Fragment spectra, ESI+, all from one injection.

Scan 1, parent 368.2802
{"peaks": [[189.0913,100,"C12H13O2+"],[315.1960,83],[333.2069,52],[350.3254,46],[287.2005,40,"C19H27O2+"],[305.2113,34,"C19H29O3+"],[183.1858,26],[184.1893,26],[93.0701,24,"C7H9+"],[89.0599,20]]}
Assignment: Likely formula C21H34O4 ([M+NH4]+, ion C21H38NO4+). Observed at 570 s.

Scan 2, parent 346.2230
{"peaks": [[284.2952,100],[98.9843,100],[311.1668,50],[95.0857,44,"C7H11+"],[255.1748,37],[135.0806,34,"C9H11O+"],[109.1012,28,"C8H13+"],[283.1696,25],[93.0699,24,"C7H9+"],[107.0857,24,"C8H11+"]]}
Assignment: Likely formula C17H28O6 ([M+NH4]+, ion C17H32NO6+). This scan alone may not settle the call. Observed at 573 s.

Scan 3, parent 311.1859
{"peaks": [[209.1175,100,"C12H17O3+"],[237.1125,84,"C13H17O4+"],[255.1231,17,"C13H19O5+"],[153.0548,8,"C8H9O3+"],[293.1759,8,"C17H25O4+"],[311.1854,7,"precursor"],[191.1068,5,"C12H15O2+"],[181.0497,5,"C9H9O4+"],[111.0442,4],[181.1223,3]]}
Assignment: Likely formula C17H26O5 ([M+H]+, ion C17H27O5+). Observed at 562 s.

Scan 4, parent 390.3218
{"peaks": [[309.2433,100,"C19H33O3+"],[295.2275,80,"C18H31O3+"],[277.2166,76,"C18H29O2+"],[169.1226,29,"C10H17O2+"],[113.0962,28,"C7H13O+"],[95.0857,26,"C7H11+"],[93.0701,24,"C7H9+"],[151.1119,23,"C10H15O+"],[133.1013,20,"C10H13+"],[121.1014,19,"C9H13+"]]}
Assignment: Best ion formula, uncertain: C21H44NO5+. Observed at 582 s.

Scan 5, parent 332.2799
{"peaks": [[135.1169,100,"C10H15+"],[95.0856,39,"C7H11+"],[191.1796,37],[109.1013,27,"C8H13+"],[107.0856,27,"C8H11+"],[153.1276,25,"C10H17O+"],[121.1013,23,"C9H13+"],[83.0857,15,"C6H11+"],[93.0700,12,"C7H9+"],[149.1327,12,"C11H17+"]]}
Assignment: Likely formula C18H34O4 ([M+NH4]+, ion C18H38NO4+). Observed at 583 s.
Possible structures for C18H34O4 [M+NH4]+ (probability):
- CC(C)CC(C)(C#CC(C)(CC(C)C)OCCO)OCCO (29%)
- none of these (71%)

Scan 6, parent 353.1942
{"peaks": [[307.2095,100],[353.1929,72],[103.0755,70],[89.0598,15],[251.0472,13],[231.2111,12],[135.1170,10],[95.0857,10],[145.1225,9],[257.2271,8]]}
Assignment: Best ion formula, uncertain: C17H30NaO6+. This ion alone may not settle the call. Observed at 556 s.

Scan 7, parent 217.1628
{"peaks": [[217.1622,100,"precursor"],[77.0059,28,"C2H5OS+"],[97.1013,19,"C7H13+"],[199.1120,16],[91.0214,14,"C3H7OS+"],[111.1170,13,"C8H15+"],[85.1014,11,"C6H13+"],[83.0858,11,"C6H11+"],[105.0371,8,"C4H9OS+"],[157.1015,8]]}
Assignment: Likely formula C12H24OS ([M+H]+, ion C12H25OS+). This scan alone may not settle the call. Observed at 538 s.

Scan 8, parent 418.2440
{"peaks": [[201.1124,100,"C10H17O4+"],[400.1114,69],[129.0548,53,"C6H9O3+"],[111.0442,42,"C6H7O2+"],[147.0653,38,"C6H11O4+"],[401.2178,31,"C20H33O8+"],[183.1020,27,"C10H15O3+"],[101.0599,24,"C5H9O2+"],[93.0701,21,"C7H9+"],[151.1120,18,"C10H15O+"]]}
Assignment: Best ion formula, uncertain: C20H36NO8+. Observed at 553 s.

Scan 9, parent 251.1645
{"peaks": [[159.1171,100,"C12H15+"],[251.1657,82,"precursor"],[98.9843,71],[191.0891,65],[177.0737,58],[105.0700,45,"C8H9+"],[99.0442,40,"C5H7O2+"],[219.1384,40,"C14H19O2+"],[163.0578,39],[233.1544,36,"C15H21O2+"]]}
Assignment: Best ion formula, uncertain: C15H23O3+. Observed at 574 s.

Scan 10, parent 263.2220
{"peaks": [[89.0599,100],[151.0967,50,"C6H15O4+"],[133.0860,15],[189.0736,7],[107.0704,6,"C4H11O3+"],[175.0580,5],[203.0885,3],[173.1328,3],[245.1559,2],[177.0737,2]]}
Assignment: [M+H]+ of C14H30O4; a weak lead is 2-[2-(2-octoxyethoxy)ethoxy]ethanol, CCCCCCCCOCCOCCOCCO or something close to it. Observed at 577 s.
Possible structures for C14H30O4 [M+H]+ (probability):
- 2-[2-(2-octoxyethoxy)ethoxy]ethanol, CCCCCCCCOCCOCCOCCO (14%)
- none of these (86%)

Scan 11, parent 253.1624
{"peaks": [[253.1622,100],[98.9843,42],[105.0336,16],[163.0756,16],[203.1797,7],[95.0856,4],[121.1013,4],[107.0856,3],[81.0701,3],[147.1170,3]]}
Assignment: By mass alone: 147.1170 C11H15+, 121.1013 C9H13+, 107.0856 C8H11+, 95.0856 C7H11+, 81.0701 C6H9+. Observed at 568 s.

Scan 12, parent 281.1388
{"peaks": [[163.0755,100,"C10H11O2+"],[105.0336,92,"C7H5O+"],[101.0598,49,"C5H9O2+"],[151.0967,41,"C6H15O4+"],[89.0599,39,"C4H9O2+"],[152.1001,31],[90.0632,15],[173.1327,12,"C13H17+"],[231.1747,11],[189.1639,7]]}
Assignment: Likely formula C15H20O5 ([M+H]+, ion C15H21O5+). Likely class: Benzene and substituted derivatives. Observed at 576 s.

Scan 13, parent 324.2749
{"peaks": [[195.1229,100,"C8H19O5+ (*OCCOCCOCCOCCO)"],[89.0598,91,"C4H9O2+ (*CCOCCO)"],[133.0860,53,"C6H13O3+ (*CCOCCOCCO)"],[307.2483,22,"C16H35O5+"],[177.1123,11,"C8H17O4+ (*CCOCCOCCOCCO)"],[151.0967,10,"C6H15O4+ (*OCCOCCOCCO)"],[107.0704,7,"C4H11O3+ (*OCCOCCO)"]]}
Assignment: Likely CCCCCCCCOCCOCCOCCOCCO (C16H34O5, [M+NH4]+). Observed at 578 s.
Possible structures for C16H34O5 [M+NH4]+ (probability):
- CCCCCCCCOCCOCCOCCOCCO (72%)
- none of these (28%)

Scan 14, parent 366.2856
{"peaks": [[119.0858,100,"C9H11+"],[171.1383,76,"C10H19O2+"],[101.0598,38,"C5H9O2+"],[366.2805,31],[115.0756,29,"C6H11O2+"],[137.0964,16,"C9H13O+"],[153.0910,15,"C9H13O2+"],[117.0911,14,"C6H13O2+"],[303.1953,14],[194.1156,13]]}
Assignment: Best ion formula, uncertain: C18H40NO6+. This scan alone may not settle the call. Observed at 536 s.

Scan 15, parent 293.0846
{"peaks": [[156.9957,100,"C6H5O3S+"],[293.0848,57,"precursor"],[251.0377,26,"C12H11O4S+"],[247.1696,18],[111.0442,15,"C6H7O2+"],[275.1649,14],[121.0398,12],[109.0285,12,"C6H5O2+"],[229.1589,9],[275.2009,8]]}
Assignment: [M+H]+ of C15H16O4S; probably 4-((4-Isopropoxyphenyl)sulfonyl)phenol, CC(C)Oc1ccc(S(=O)(=O)c2ccc(O)cc2)cc1 or a near isomer. Observed at 540 s.
Possible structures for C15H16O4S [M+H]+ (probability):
- 4-((4-Isopropoxyphenyl)sulfonyl)phenol, CC(C)Oc1ccc(S(=O)(=O)c2ccc(O)cc2)cc1 (34%)
- none of these (66%)

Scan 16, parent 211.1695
{"peaks": [[95.0857,100,"C7H11+"],[175.1484,60,"C13H19+"],[109.1014,56,"C8H13+"],[81.0702,49,"C6H9+"],[83.0858,34,"C6H11+"],[133.1014,31,"C10H13+"],[119.0857,28],[97.1013,24,"C7H13+"],[193.1589,23,"C13H21O+"],[93.0701,21,"C7H9+"]]}
Assignment: Likely the lipid FA 13:1;O (C13H24O3, [M+H-H2O]+). Observed at 566 s.

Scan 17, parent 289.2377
{"peaks": [[271.1700,100],[145.1225,91,"C8H17O2+"],[95.0858,77,"C7H11+"],[109.1014,74,"C8H13+"],[99.0806,63,"C6H11O+"],[81.0703,59,"C6H9+"],[141.0911,59,"C8H13O2+"],[271.2071,56],[123.0442,54],[107.0858,53,"C8H11+"]]}
Assignment: Best ion formula, uncertain: C16H33O4+. This scan alone may not settle the call. Observed at 567 s.

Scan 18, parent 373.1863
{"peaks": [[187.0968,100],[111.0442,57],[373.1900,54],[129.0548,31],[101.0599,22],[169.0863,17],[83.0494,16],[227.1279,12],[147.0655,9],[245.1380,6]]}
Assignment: Possibly a dimer of the ion at 187.0968. Losses from the precursor: C6H10O4 to 227.1279. Tentative formulas, best first: C18H29O8+, score 0.89. If C18H29O8+: main product ions: 245.1380 C12H21O5+, 227.1279 C12H19O4+, 187.0968 C9H15O4+, 169.0863 C9H13O3+, 147.0655 C6H11O4+, 129.0548 C6H9O3+, 111.0442 C6H7O2+, 101.0599 C5H9O2+, 83.0494 C5H7O+. Observed at 555 s.

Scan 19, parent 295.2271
{"peaks": [[172.1416,100],[295.2264,84,"precursor"],[277.2164,60,"C18H29O2+"],[171.1382,48,"C10H19O2+"],[109.1014,18,"C8H13+"],[95.0856,18,"C7H11+"],[107.0856,18,"C8H11+"],[237.1853,18,"C15H25O2+"],[81.0702,16,"C6H9+"],[151.1120,15,"C10H15O+"]]}
Assignment: The ion is C18H31O3+. Observed at 550 s.

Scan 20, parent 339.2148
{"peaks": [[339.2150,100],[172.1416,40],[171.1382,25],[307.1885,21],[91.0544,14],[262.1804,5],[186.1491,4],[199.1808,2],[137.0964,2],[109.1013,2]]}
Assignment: Losses from the precursor: CH4O to 307.1885. By mass alone: 171.1382 C10H19O2+, 137.0964 C9H13O+, 109.1013 C8H13+, 91.0544 C7H7+. Often a marker: 91.0544 (benzyl or tropylium); isomers are possible. Observed at 539 s.

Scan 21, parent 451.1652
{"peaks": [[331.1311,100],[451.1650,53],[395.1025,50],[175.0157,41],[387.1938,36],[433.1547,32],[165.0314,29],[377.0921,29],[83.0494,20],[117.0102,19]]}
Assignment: Losses from the precursor: H2O to 433.1547, C4H8 to 395.1025. Tentative formulas, best first: C19H33O8P2+, score 0.83; C24H29NaO5P+, score 0.09. If right, neutral C19H32O8P2, [M+H]+. If C19H33O8P2+: fragment formulas: 433.1547 C19H31O7P2+, 395.1025 C15H25O8P2+, 377.0921 C15H23O7P2+, 175.0157 C6H8O4P+, 165.0314 C5H10O4P+, 83.0494 C5H7O+. Observed at 541 s.

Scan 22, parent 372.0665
{"peaks": [[98.9843,100],[174.9925,35],[251.0007,20],[165.0914,15],[121.0650,13,"C8H9O+"],[327.0086,8,"C9H19Cl3O4P+"],[95.0857,8,"C7H11+"],[123.1170,6,"C9H15+"],[93.0701,6,"C7H9+"],[141.0914,4]]}
Assignment: Best ion formula, uncertain: C11H26Cl3NO4P+. Observed at 566 s.

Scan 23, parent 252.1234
{"peaks": [[252.1236,100,"precursor"],[224.0921,81,"C11H14NO4+"],[196.0606,79,"C9H10NO4+"],[178.0501,3],[175.1121,3],[152.0802,2],[217.1589,2],[151.0756,2]]}
Assignment: Likely CCOC(=O)c1cc(C(=O)OCC)c(C)nc1C (C13H17NO4, [M+H]+). Observed at 546 s.
Possible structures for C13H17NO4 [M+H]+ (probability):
- CCOC(=O)c1cc(C(=O)OCC)c(C)nc1C (73%)
- diethyl 2-ethylpyridine-3,5-dicarboxylate, CCOC(=O)c1cnc(CC)c(C(=O)OCC)c1 (8%)
- none of these (19%)

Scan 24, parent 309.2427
{"peaks": [[277.2167,100,"C18H29O2+"],[309.2419,61,"precursor"],[151.1121,24,"C10H15O+"],[99.0822,22],[93.0717,22],[133.1014,18,"C10H13+"],[95.0873,17],[81.0717,16],[107.0873,14],[121.1031,14]]}
Assignment: The ion is C19H33O3+. This scan alone may not settle the call. Observed at 580 s.

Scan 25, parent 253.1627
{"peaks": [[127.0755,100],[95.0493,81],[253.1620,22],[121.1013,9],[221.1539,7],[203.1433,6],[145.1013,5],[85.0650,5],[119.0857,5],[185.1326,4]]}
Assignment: By mass alone: 121.1013 C9H13+, 95.0493 C6H7O+. Observed at 542 s.

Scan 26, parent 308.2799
{"peaks": [[89.0599,100],[133.0861,38],[90.0632,29],[196.1263,29],[195.1230,28],[134.0894,19],[151.0967,18,"C6H15O4+"],[273.1859,15],[267.1789,14],[291.1968,13]]}
Assignment: Best ion formula, uncertain: C16H38NO4+. This spectrum alone may not be enough to confirm it. Observed at 578 s.
Possible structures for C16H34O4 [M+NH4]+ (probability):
- 2-[2-(2-decoxyethoxy)ethoxy]ethanol, CCCCCCCCCCOCCOCCOCCO (25%)
- 2-[2-(2-decan-2-yloxyethoxy)ethoxy]ethanol, CCCCCCCCC(C)OCCOCCOCCO (11%)
- none of these (64%)

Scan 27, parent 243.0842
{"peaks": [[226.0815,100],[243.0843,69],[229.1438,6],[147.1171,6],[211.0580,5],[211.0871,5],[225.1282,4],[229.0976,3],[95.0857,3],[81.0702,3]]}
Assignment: Tentative formulas, best first: C15H15OS+, score 0.87; C9H16NaO6+, score 0.09. Observed at 543 s.

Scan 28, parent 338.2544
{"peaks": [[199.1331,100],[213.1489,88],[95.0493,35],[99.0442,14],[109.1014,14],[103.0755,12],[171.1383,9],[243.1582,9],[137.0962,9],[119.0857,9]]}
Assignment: Likely formula C16H32O6 ([M+NH4]+, ion C16H36NO6+). Much of the strong signal is not assigned to this ion. Observed at 563 s.

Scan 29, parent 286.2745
{"peaks": [[268.2640,100,"C17H34NO+"],[142.1229,57,"C8H16NO+"],[241.1624,57],[286.2758,30,"precursor"],[269.1752,20],[100.0759,14,"C5H10NO+"],[251.1645,13],[153.0912,11],[230.2117,10,"C13H28NO2+"],[109.1014,10,"C8H13+"]]}
Assignment: Likely formula C17H35NO2 ([M+H]+, ion C17H36NO2+). Observed at 560 s.

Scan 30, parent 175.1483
{"peaks": [[98.9843,100],[175.1484,97,"precursor"],[133.1014,31,"C10H13+"],[119.0857,30,"C9H11+"],[147.1171,18,"C11H15+"],[105.0701,18,"C8H9+"],[93.0701,14,"C7H9+"],[91.0544,12,"C7H7+"],[81.0702,12,"C6H9+"],[95.0857,11,"C7H11+"]]}
Assignment: The ion is C13H19+. Possibly formed in the source. Observed at 565 s.

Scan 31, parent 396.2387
{"peaks": [[117.0912,100,"C6H13O2+"],[143.0858,87,"C11H11+"],[227.1071,49],[171.1171,22,"C13H15+"],[199.1120,18,"C14H15O+"],[361.2017,17,"C21H29O5+"],[271.1333,15],[215.1071,13,"C14H15O2+"],[189.0912,10,"C12H13O2+"],[217.1229,9,"C14H17O2+"]]}
Assignment: Likely formula C21H30O6 ([M+NH4]+, ion C21H34NO6+). Observed at 569 s.

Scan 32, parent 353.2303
{"peaks": [[353.2305,100,"precursor"],[307.2095,19],[103.0755,13,"C5H11O2+"],[89.0599,6],[145.1225,3,"C8H17O2+"],[146.1259,3],[251.0472,3],[95.0857,2,"C7H11+"],[231.2112,2,"C17H27+"],[135.1169,2,"C10H15+"]]}
Assignment: Likely formula C18H34O5 ([M+Na]+, ion C18H34NaO5+). This scan alone may not settle the call. Observed at 554 s.

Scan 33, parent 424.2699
{"peaks": [[117.0911,100,"C6H13O2+"],[101.0599,83,"C5H9O2+"],[227.1075,53,"C15H15O2+"],[361.2006,43,"C21H29O5+"],[119.0858,36,"C9H11+"],[424.2725,26,"precursor"],[143.0859,21,"C11H11+"],[271.1340,20],[95.0858,17,"C7H11+"],[151.1118,14,"C10H15O+"]]}
Assignment: Likely formula C23H34O6 ([M+NH4]+, ion C23H38NO6+). Observed at 543 s.

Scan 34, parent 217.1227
{"peaks": [[217.1231,100,"precursor"],[77.0059,58],[199.1120,57,"C14H15O+"],[97.1013,54,"C7H13+"],[111.0442,49,"C6H7O2+"],[157.1015,37,"C12H13+"],[91.0213,36],[171.1170,36,"C13H15+"],[111.1170,35],[83.0858,33,"C6H11+"]]}
Assignment: The ion is C14H17O2+. Observed at 547 s.

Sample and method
Source given for the study: environmental samples
Mass spectrometer: Q Exactive
Study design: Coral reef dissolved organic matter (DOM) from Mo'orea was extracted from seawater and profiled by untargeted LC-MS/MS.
Method: Q Exactive LC-MS/MS, PPL extract
Material: seawater DOM (PPL extract)
Setting: coral reef, Mo'orea
Project: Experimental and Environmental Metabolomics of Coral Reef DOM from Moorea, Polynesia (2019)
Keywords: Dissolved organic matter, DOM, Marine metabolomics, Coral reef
